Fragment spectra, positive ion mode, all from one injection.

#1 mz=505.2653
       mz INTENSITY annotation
 257.2117        52 C15H29O3+
 239.2006        69 C15H27O2+
 221.1896        42 C15H25O+
 203.1797        35 C15H23+
 163.1484        18 C12H19+
 157.1222        22 C9H17O2+
 147.1172        28 C11H15+
 139.1118        19 C9H15O+
 135.1169        22 C10H15+
 133.1015        20 C10H13+
 127.1120        83 C8H15O+
 127.0391        19 C6H7O3+
 123.1170        23  C9H15+
 121.1015        66  C9H13+
 119.0860        32  C9H11+
 109.1017        52  C8H13+
 107.0861        37  C8H11+
 105.0701        19   C8H9+
  99.0810        23 C6H11O+
  97.0654        61  C6H9O+
  95.0861       100  C7H11+
  93.0706        23   C7H9+
  85.0655        86  C5H9O+
  85.0292        34 C4H5O2+
  81.0708        47   C6H9+
  71.0500        25  C4H7O+
  69.0708        26   C5H9+
  67.0551        21   C5H7+
Best ion formula, uncertain: C24H41O11+. Estimated probability 0.84. CE 27.5.

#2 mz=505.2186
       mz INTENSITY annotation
 505.2178        56 C25H33N2O9+ precursor
 202.1467        15 C13H18N2+•
 201.1390         4 C13H17N2+
 171.1043        21 C12H13N+•
 170.0965       100 C12H12N+
 144.0810        29 C10H10N+
Best ion formula, uncertain: C25H33N2O9+. Estimated probability 0.63. CE 27.5.
Candidates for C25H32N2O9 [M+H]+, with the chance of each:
  COC(=O)C1=COC(OC2OC(CO)C(O)C(O)C2O)CC1CC1NCCc2c1[nH]c1ccccc21 0.42
  other 0.58

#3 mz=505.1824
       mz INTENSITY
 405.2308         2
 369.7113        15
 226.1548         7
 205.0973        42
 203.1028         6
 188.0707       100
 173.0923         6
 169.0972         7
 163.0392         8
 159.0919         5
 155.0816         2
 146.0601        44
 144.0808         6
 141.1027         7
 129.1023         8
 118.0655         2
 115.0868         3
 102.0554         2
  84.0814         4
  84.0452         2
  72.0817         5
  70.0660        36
Candidate ion formulas, none certain: C24H29N2O10+, score 0.13. Fragments with one fitting formula: 173.0923 C7H13N2O3+, 169.0972 C8H13N2O2+, 144.0808 C10H10N+, 141.1027 C7H13N2O+, 129.1023 C6H13N2O+. CE 27.5.

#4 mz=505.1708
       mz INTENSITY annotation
 505.1721        12 C25H29O11+ precursor
 279.0866        98 C14H15O6+
 251.0911        96 C13H15O5+
 247.0611        16 C13H11O5+
 236.0678        15 C12H12O5+•
 233.0804         6 C13H13O4+
 226.0835        18 C11H14O5+•
 225.0760        64 C11H13O5+
 221.0803        10 C12H13O4+
 208.0733        52 C11H12O4+•
 207.0658        12 C11H11O4+
 193.0857         6 C11H13O3+
 193.0495         9 C10H9O4+
 191.0712         8 C11H11O3+
 189.0548         9 C11H9O3+
 187.0957        11
 186.0918        15
 181.0496       100 C9H9O4+
 180.0781        27 C10H12O3+•
 179.0703        10 C10H11O3+
 177.0547        13 C10H9O3+
 170.0961         5
 167.0703        10 C9H11O3+
 165.0547        28 C9H9O3+
 161.0596         9 C10H9O2+
 153.0547        22 C8H9O3+
 137.0602        26 C8H9O2+
 133.0649        13  C9H9O+
Best ion formula, uncertain: C25H29O11+. Estimated probability 0.82. CE 27.5.

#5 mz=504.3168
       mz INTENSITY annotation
 414.8734        21
 337.7455        22
 325.2379       100 C19H33O4+ (loss of C6H13NO5)
 233.1902        90 C16H25O+
 215.1798        49 C16H23+
 184.0738        27 C9H12O4+•
 159.1169        33 C12H15+
 149.1129        19
 147.1168        24 C11H15+
 135.1171        41 C10H15+
 133.1009        31 C10H13+
 131.0854        27 C10H11+
 121.1014        49  C9H13+
 119.0856        33  C9H11+
 107.0859        32  C8H11+
  95.0862        41  C7H11+
  93.0703        78   C7H9+
  81.0706        98   C6H9+
  72.9164        22
  67.0551        84   C5H7+
  59.0424        20
Best ion formula, uncertain: C25H46NO9+. Estimated probability 0.81. CE 27.5.

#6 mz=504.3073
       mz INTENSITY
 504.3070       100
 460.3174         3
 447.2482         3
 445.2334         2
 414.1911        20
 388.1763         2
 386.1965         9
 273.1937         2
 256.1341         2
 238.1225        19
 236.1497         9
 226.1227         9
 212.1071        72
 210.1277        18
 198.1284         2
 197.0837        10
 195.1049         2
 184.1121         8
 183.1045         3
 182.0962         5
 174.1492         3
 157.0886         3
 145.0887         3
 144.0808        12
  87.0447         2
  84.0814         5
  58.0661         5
Candidate ion formulas, none certain: C27H42N3O6+, score 0.31; C23H48NNaO7P+, score 0.22. Fragments with one fitting formula: 144.0808 C10H10N+, 84.0814 C5H10N+. CE 27.5.

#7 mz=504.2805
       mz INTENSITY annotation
 504.2856        12 C24H42NO10+ precursor
 376.2332        10 C18H34NO7+ (loss of C6H8O3)
 342.2275        26 C18H32NO5+ (loss of C6H10O5)
 244.1545        17 C12H22NO4+
 226.1439         8 C12H20NO3+
 221.1541         2
 214.1802       100 C12H24NO2+
 196.1704         6 C12H22NO+
 163.0390         2
 154.1597         2
 142.0863         2
 127.0388         2
 116.1074        10 C6H14NO+
 111.0445         2
 101.0601         3
  99.0810         3
  98.0967         2
  97.0290         2
  86.0607         6 C4H8NO+
  85.0291         4 C4H5O2+
Best ion formula, uncertain: C24H42NO10+. Estimated probability 0.75. CE 27.5.

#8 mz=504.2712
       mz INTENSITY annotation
 504.2702       100 C26H38N3O7+ precursor
 472.2441        38 C25H34N3O6+ (loss of CH4O)
 336.1927         5 C17H26N3O4+ (loss of C9H12O3)
 310.2119        16
 293.1861        14 C16H25N2O3+
 236.1280        13 C13H18NO3+
 234.1127         2
 222.1125        70 C12H16NO3+
 220.0968        46 C12H14NO3+
 172.1445        11 C8H18N3O+
 165.0546        13 C9H9O3+
 163.0390        38 C9H7O3+
 155.1178        44 C8H15N2O+
 153.0547         3 C8H9O3+
 123.0443        12 C7H7O2+
 113.0713         6 C5H9N2O+
 112.1124         5 C7H14N+
 100.0761         4 C5H10NO+
  72.0816        16 C4H10N+
  70.0658         4  C4H8N+
Best ion formula, uncertain: C26H38N3O7+. Estimated probability 0.78. CE 27.5.

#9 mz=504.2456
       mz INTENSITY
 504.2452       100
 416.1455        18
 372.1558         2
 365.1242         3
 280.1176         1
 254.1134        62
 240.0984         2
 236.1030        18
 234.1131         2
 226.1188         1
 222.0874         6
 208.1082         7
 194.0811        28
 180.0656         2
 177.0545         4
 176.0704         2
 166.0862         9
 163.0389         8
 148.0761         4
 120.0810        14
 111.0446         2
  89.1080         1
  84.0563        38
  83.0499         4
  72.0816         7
Fragments with one fitting formula: 120.0810 C8H10N+. Often a marker: 120.0810 (phenylalanine immonium); isomers are possible. CE 27.5.

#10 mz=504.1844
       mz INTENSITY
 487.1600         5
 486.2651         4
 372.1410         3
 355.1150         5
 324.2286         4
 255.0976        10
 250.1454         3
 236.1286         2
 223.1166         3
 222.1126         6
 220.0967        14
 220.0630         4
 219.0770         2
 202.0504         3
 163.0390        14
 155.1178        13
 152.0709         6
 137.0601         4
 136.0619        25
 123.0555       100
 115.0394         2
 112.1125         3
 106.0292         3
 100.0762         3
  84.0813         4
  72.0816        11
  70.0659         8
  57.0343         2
Candidate ion formulas, none certain: C21H26N7O8+, score 0.22. Fragments with one fitting formula: 155.1178 C8H15N2O+, 152.0709 C8H10NO2+, 136.0619 C5H6N5+, 123.0555 C6H7N2O+. Often a marker: 136.0619 (protonated adenine); isomers are possible. CE 27.5.

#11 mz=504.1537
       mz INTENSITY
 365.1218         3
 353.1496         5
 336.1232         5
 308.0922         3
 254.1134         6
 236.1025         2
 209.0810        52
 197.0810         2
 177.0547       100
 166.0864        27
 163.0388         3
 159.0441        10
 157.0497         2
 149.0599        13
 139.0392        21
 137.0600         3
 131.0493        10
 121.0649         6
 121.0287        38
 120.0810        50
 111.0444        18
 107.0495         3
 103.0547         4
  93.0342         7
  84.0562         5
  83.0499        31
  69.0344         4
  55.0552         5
Candidate ion formulas, none certain: C21H30NO11S+, score 0.48. Fragments with one fitting formula: 139.0392 C7H7O3+, 121.0649 C8H9O+, 120.0810 C8H10N+, 111.0444 C6H7O2+, 93.0342 C6H5O+, 83.0499 C5H7O+. Often a marker: 120.0810 (phenylalanine immonium); isomers are possible. CE 27.5.

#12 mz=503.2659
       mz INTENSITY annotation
 503.2659        65 C29H35N4O4+ precursor
 202.1465        17 C13H18N2+•
 201.1385         5 C13H17N2+
 171.1042        26 C12H13N+•
 170.0964       100 C12H12N+
 144.0809        24 C10H10N+
  72.0815         3
Best ion formula, uncertain: C29H35N4O4+. Estimated probability 0.85. CE 27.5.

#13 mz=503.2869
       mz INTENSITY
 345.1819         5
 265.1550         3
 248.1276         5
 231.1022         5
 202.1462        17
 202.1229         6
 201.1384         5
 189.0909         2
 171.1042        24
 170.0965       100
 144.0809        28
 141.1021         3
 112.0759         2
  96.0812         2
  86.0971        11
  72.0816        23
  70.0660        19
Candidate ion formulas, none certain: C26H39N4O6+, score 0.12. Fragments with one fitting formula: 170.0965 C12H12N+, 144.0809 C10H10N+, 86.0971 C5H12N+. CE 27.5.

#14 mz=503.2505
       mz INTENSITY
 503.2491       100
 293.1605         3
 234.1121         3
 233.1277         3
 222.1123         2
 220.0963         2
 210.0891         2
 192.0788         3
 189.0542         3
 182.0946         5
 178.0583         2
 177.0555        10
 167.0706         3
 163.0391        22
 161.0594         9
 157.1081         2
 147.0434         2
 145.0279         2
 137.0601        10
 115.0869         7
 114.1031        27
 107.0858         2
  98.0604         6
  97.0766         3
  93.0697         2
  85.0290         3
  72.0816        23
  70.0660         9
Fragments with one fitting formula: 137.0601 C8H9O2+, 115.0869 C5H11N2O+, 114.1031 C5H12N3+, 107.0858 C8H11+, 98.0604 C5H8NO+, 97.0766 C5H9N2+, 93.0697 C7H9+, 85.0290 C4H5O2+. CE 27.5.

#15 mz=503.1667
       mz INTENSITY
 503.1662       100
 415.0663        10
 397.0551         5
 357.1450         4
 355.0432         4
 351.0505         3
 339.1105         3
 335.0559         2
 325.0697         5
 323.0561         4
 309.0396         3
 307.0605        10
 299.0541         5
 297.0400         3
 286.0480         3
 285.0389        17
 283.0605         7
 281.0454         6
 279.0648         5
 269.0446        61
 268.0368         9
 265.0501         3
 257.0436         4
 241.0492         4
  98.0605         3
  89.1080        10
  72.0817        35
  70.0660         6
Fragments with one fitting formula: 98.0605 C5H8NO+, 89.1080 C4H13N2+. CE 27.5.

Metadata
Source given for the study: Selaginella moellendorffii
MS platform: Q Exactive
Dataset: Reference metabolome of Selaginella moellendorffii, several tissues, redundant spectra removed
